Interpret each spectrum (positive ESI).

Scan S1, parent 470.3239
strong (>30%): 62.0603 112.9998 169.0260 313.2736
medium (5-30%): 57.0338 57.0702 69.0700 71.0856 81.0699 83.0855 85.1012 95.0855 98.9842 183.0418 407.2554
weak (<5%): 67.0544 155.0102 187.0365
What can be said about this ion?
Best ion formula, uncertain: C22H49NO7P+. Estimated probability 0.87. Retention 238 s.

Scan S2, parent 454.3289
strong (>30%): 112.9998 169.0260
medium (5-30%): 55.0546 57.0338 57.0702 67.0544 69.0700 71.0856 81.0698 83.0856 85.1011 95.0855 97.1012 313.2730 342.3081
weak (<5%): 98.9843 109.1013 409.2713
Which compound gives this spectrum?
Best ion formula, uncertain: C22H49NO6P+. Estimated probability 0.54. Retention 238 s.

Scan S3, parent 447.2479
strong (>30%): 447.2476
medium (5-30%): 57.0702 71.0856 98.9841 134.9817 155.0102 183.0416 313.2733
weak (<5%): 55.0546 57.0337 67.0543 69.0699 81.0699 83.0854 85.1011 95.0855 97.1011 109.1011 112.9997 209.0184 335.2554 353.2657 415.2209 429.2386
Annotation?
Losses from the precursor: H2O to 429.2386. [M+Na]+ of C20H41O7P; a weak lead is CCCCCCCCCCCCCCCC(=O)OCC(O)COP(=O)(O)OC or something close to it. Estimated probability 0.60. Retention 238 s.
Possible structures for C20H41O7P [M+Na]+ (probability): CCCCCCCCCCCCCCCC(=O)OCC(O)COP(=O)(O)OC: 0.60; none of these: 0.40

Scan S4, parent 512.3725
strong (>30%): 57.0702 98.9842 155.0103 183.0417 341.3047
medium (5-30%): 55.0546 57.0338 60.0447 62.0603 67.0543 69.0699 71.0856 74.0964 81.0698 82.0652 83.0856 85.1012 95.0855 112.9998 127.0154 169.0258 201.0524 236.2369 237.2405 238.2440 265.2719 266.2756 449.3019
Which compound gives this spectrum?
Best ion formula, uncertain: C25H55NO7P+. Estimated probability 0.66. Retention 240 s.

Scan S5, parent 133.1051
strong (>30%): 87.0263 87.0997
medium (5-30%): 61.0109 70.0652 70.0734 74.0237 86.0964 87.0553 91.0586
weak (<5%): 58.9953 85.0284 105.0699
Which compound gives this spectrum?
Losses from the precursor: CH2O2 to 87.0997. No confident formula. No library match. Retention 256 s.

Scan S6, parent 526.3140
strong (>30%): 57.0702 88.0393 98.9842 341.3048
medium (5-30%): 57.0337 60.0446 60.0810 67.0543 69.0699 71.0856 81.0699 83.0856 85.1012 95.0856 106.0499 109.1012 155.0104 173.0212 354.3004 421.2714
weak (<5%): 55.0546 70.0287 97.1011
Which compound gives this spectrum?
Tentatively the lipid LPS 18:0 (C24H48NO9P, [M+H]+). Estimated probability 0.70. Retention 272 s.

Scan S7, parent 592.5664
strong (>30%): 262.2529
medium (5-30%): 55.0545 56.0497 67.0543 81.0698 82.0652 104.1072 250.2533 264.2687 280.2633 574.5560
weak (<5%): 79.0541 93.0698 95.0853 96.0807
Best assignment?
Tentatively the lipid Cer 38:2;O2 (C38H73NO3, [M+H]+). Estimated probability 0.62. Retention 273 s.

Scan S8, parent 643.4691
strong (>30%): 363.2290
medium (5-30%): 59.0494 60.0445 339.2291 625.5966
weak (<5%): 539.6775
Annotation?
Best ion formula, uncertain: C41H64NaO4+. Another ion of the same compound would help confirm this. Estimated probability 0.76. Retention 274 s.

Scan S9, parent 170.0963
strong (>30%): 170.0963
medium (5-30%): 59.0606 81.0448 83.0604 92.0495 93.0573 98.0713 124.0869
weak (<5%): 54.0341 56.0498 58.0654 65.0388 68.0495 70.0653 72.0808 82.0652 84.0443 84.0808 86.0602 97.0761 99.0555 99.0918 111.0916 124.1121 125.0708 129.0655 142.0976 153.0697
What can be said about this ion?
Losses from the precursor: C6H6 to 92.0495. The ion is C12H12N+. Retention 278 s.

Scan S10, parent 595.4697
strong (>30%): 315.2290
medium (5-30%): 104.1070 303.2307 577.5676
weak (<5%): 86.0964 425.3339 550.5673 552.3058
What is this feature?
Best ion formula, uncertain: C37H64NaO4+. Another ion of the same compound would help confirm this. Estimated probability 0.69. Retention 286 s.

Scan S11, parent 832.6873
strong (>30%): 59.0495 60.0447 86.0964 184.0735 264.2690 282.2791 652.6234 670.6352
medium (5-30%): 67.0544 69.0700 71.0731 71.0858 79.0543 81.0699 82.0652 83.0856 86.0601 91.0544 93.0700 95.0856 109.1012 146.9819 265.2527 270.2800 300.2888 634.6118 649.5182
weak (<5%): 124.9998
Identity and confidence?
Losses from the precursor: C6H10O5 to 670.6352, C6H12O6 to 652.6234. Low-mass fragments fit 86.0964 C5H12N+, 60.0447 C2H6NO+, 59.0495 C3H7O+. No confident formula. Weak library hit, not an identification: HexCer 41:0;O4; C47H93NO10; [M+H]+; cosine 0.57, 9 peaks. Retention 303 s.

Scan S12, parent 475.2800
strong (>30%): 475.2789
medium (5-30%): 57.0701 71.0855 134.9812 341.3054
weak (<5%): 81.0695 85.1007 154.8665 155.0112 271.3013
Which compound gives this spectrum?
Ion C22H45NaO7P+, likely [M+Na]+ of C22H45O7P; structure open. Estimated probability 0.87. Retention 308 s.
Possible structures for C22H45O7P [M+Na]+ (probability): CCCCCCCCCCCCCCCCCC(=O)OCC(O)COP(=O)(O)OC: 0.63; none of these: 0.37

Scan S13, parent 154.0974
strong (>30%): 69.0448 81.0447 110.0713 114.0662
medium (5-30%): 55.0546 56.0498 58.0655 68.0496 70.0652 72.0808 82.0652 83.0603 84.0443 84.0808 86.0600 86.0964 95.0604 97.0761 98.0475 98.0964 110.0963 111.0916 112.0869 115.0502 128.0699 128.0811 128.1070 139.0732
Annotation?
Best ion formula, uncertain: C7H12N3O+. Estimated probability 0.69. Retention 319 s.

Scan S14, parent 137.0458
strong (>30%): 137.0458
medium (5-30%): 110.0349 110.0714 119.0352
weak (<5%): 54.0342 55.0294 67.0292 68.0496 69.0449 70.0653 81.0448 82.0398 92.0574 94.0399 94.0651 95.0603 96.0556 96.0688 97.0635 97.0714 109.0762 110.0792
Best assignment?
Losses from the precursor: H2O to 119.0352, HCN to 110.0349, HNCO to 94.0399. Tentatively Hypoxanthine, Oc1ncnc2nc[nH]c12 (C5H4N4O, [M+H]+). Estimated probability 0.66. Retention 328 s.
Possible structures for C5H4N4O [M+H]+ (probability): Hypoxanthine, Oc1ncnc2nc[nH]c12: 0.66; Allopurinol, Oc1ncnc2n[nH]cc12: 0.05; none of these: 0.29

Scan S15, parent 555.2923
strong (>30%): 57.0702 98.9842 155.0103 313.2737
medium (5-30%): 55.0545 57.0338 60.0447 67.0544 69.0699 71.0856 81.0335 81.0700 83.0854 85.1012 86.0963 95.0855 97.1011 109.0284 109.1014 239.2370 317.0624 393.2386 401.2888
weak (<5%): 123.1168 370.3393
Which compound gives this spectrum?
Probably LPI 16:0, C25H49O12P, as [M+H-H2O]+. Estimated probability 0.89. Retention 342 s.

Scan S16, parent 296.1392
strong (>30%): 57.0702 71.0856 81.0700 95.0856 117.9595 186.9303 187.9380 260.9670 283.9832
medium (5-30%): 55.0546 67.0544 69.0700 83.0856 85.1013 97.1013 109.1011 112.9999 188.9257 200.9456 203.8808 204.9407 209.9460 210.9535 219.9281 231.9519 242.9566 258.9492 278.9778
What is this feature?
Low-mass fragments fit 95.0856 C7H11+, 71.0856 C5H11+, 57.0702 C4H9+. No confident formula. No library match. Retention 344 s.

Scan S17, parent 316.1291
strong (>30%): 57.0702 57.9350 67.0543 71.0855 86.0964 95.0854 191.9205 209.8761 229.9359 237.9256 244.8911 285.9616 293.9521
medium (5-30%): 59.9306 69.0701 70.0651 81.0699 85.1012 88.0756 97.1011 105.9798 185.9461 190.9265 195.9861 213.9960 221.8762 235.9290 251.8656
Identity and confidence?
Low-mass fragments fit 95.0854 C7H11+, 71.0855 C5H11+, 57.0702 C4H9+. No confident formula. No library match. Retention 349 s.

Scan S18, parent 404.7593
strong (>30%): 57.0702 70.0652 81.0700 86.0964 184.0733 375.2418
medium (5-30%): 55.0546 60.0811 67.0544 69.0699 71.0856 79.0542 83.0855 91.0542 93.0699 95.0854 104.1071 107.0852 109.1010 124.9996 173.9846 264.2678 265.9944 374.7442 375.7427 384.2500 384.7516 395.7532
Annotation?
Low-mass fragments fit 86.0964 C5H12N+, 81.0700 C6H9+, 70.0652 C4H8N+. Possible markers: 70.0652 (proline immonium). No confident formula. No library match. Retention 349 s.

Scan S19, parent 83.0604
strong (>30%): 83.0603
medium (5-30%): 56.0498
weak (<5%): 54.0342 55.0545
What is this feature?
Losses from the precursor: HCN to 56.0498. Ion C4H7N2+, likely [M+H]+ of C4H6N2; structure open. Estimated probability 0.88. Retention 352 s.
Possible structures for C4H6N2 [M+H]+ (probability): Fomepizole, Cc1cn[nH]c1: 0.18; none of these: 0.82

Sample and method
Organism: Mus musculus
Mass spectrometer: Q Exactive
Preparation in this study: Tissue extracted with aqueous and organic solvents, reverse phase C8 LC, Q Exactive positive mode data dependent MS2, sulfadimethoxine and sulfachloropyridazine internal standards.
Run details: material: small intestine tissue; distance from anus: 35 cm; method: C8 reverse phase, positive mode, Q Exactive ddMS2; health: Chagas disease; setting: jejunum; treatment: Trypanosoma cruzi infection; time: 12 days post infection
Title: Mice GIMap Small-Intestine Positive
